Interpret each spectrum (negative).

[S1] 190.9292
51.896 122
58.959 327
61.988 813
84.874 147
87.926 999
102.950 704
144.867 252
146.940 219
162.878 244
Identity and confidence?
Likely inorganic or metal-containing ion. Estimated probability 0.80. Eluted at 26.2 min. Collision energy 53.

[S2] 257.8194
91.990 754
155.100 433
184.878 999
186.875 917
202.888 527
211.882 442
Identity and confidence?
Likely inorganic or metal-containing ion. Estimated probability 0.80. Eluted at 26.1 min. Collision energy 53.

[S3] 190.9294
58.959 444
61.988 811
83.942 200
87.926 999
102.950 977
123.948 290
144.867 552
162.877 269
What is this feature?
Likely inorganic or metal-containing ion. Estimated probability 0.80. Eluted at 25.8 min. Collision energy 53.

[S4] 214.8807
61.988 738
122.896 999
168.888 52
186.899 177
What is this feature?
Likely inorganic or metal-containing ion. Estimated probability 0.80. Eluted at 25.8 min. Collision energy 53.

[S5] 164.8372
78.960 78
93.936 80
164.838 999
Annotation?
Likely inorganic or metal-containing ion. A better scan would help confirm this. Estimated probability 0.78. Eluted at 25.8 min. Collision energy 53.

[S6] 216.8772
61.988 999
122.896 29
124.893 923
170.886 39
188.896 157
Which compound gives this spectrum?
Likely inorganic or metal-containing ion. Estimated probability 0.80. Eluted at 26.5 min. Collision energy 53.

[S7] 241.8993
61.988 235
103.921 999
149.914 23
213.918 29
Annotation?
Likely inorganic or metal-containing ion. Estimated probability 0.80. Eluted at 26.3 min. Collision energy 53.

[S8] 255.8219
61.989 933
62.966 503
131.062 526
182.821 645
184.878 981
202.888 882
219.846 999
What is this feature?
Likely inorganic or metal-containing ion. Estimated probability 0.80. Eluted at 26.2 min. Collision energy 53.

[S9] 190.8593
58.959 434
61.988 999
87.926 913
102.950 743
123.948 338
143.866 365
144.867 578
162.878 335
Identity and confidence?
Likely inorganic or metal-containing ion. Estimated probability 0.80. The spectrum may be mixed. Eluted at 26.3 min. Collision energy 53.

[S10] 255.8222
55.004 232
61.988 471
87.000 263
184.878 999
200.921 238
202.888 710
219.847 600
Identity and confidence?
Likely inorganic or metal-containing ion. Estimated probability 0.80. Eluted at 26.6 min. Collision energy 53.

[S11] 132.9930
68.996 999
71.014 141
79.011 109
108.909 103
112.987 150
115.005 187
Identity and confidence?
By mass alone: 71.014 C3H3O2-. No formula scored well. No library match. The spectrum may be mixed. Eluted at 26.3 min. Collision energy 53.

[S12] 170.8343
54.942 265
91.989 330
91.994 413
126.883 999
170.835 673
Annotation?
Likely inorganic or metal-containing ion. A better scan would help confirm this. Estimated probability 0.78. The spectrum may be mixed. Eluted at 25.8 min. Collision energy 53.

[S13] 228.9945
68.996 999 CF3-
112.987 324
182.990 89 C3HF6O2- (CH2O2 lost)
What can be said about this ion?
Ion formula C4H3F6O4-; adduct and structure open. Likely class: Organooxygen compounds. Estimated probability 0.99. Eluted at 26.6 min. Collision energy 53.

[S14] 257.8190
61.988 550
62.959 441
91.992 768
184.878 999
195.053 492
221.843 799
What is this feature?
Likely inorganic or metal-containing ion. Estimated probability 0.80. Eluted at 25.7 min. Collision energy 53.

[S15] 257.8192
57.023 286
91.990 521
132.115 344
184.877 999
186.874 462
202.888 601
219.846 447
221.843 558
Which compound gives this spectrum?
Likely inorganic or metal-containing ion. Estimated probability 0.80. Eluted at 26.5 min. Collision energy 53.

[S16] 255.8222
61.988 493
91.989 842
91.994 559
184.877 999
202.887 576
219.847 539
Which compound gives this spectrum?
Likely inorganic or metal-containing ion. Estimated probability 0.80. Eluted at 25.7 min. Collision energy 53.

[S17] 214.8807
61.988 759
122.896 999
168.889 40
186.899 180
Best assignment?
Likely inorganic or metal-containing ion. Estimated probability 0.80. Eluted at 26.2 min. Collision energy 53.

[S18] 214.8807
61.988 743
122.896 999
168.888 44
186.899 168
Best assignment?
Likely inorganic or metal-containing ion. Estimated probability 0.80. Eluted at 26.6 min. Collision energy 53.

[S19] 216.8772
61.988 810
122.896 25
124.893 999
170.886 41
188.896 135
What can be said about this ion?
Likely inorganic or metal-containing ion. Estimated probability 0.80. Eluted at 26.1 min. Collision energy 53.

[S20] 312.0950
91.989 429
91.994 320
107.037 291
134.049 999 C7H6N2O-•
135.092 248 C8H11N2-
What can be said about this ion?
[M+HCOO]- of C10H13N5O4; best candidate, uncertain: Adenosine, Nc1ncnc2c1ncn2C1OC(CO)C(O)C1O. A better scan would help confirm this. Estimated probability 0.64. Eluted at 26.5 min. Collision energy 53.
Chance of each structure for C10H13N5O4 [M+HCOO]-: 0.64 Adenosine, Nc1ncnc2c1ncn2C1OC(CO)C(O)C1O; 0.36 none of these

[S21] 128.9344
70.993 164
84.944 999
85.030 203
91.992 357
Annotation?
Likely inorganic or metal-containing ion. A better scan would help confirm this. Estimated probability 0.78. The spectrum may be mixed. Eluted at 25.7 min. Collision energy 53.

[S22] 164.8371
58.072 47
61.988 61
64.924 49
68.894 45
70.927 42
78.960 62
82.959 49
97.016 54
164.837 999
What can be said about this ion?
Likely inorganic or metal-containing ion. Estimated probability 0.65. Eluted at 26.2 min. Collision energy 53.

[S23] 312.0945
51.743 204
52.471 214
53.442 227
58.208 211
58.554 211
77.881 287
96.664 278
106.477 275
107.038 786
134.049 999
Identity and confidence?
Ion formula C11H14N5O6-; adduct and structure open. A better scan would help confirm this. Much of the strong signal is not assigned to this ion. Eluted at 26.0 min. Collision energy 53.

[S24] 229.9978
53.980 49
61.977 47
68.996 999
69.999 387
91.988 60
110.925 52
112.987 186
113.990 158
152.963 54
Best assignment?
Ion formula probably C4H3F6O4-. What was isolated is the M+1 isotope of that ion. Estimated probability 0.60. Eluted at 25.8 min. Collision energy 53.

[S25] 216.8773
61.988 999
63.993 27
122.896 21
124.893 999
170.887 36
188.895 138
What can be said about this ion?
Likely inorganic or metal-containing ion. Estimated probability 0.80. Eluted at 25.7 min. Collision energy 53.

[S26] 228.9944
68.996 999 CF3-
112.987 283
182.990 71 C3HF6O2- (CH2O2 lost)
Which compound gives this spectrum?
Ion formula probably C4H3F6O4-. Estimated probability 0.84. Eluted at 26.2 min. Collision energy 53.

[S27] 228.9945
68.996 999 CF3-
112.987 289
182.990 76 C3HF6O2- (CH2O2 lost)
What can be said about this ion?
Ion formula probably C4H3F6O4-. Estimated probability 0.84. Eluted at 25.9 min. Collision energy 53.

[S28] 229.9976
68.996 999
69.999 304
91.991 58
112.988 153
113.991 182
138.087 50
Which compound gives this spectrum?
Ion formula probably C4H3F6O4-. What was isolated is the M+1 isotope of that ion. Estimated probability 0.87. Eluted at 26.2 min. Collision energy 53.

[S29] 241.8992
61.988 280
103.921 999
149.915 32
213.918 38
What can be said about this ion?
Likely inorganic or metal-containing ion. Estimated probability 0.80. Eluted at 25.9 min. Collision energy 53.

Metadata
Sample origin: Mus musculus
Instrument: Thermo Q Exactive Orbitrap
Sample metadata: treatment: vehicle (saline); material: duodenum intestinal content; time: 4 h after injection; treatment group: Vehicle; chromatography: HILIC; Merck SeQuant ZIC-HILIC (150 x 2.1 mm, 5 µm); sample source: Intestinal content
Project: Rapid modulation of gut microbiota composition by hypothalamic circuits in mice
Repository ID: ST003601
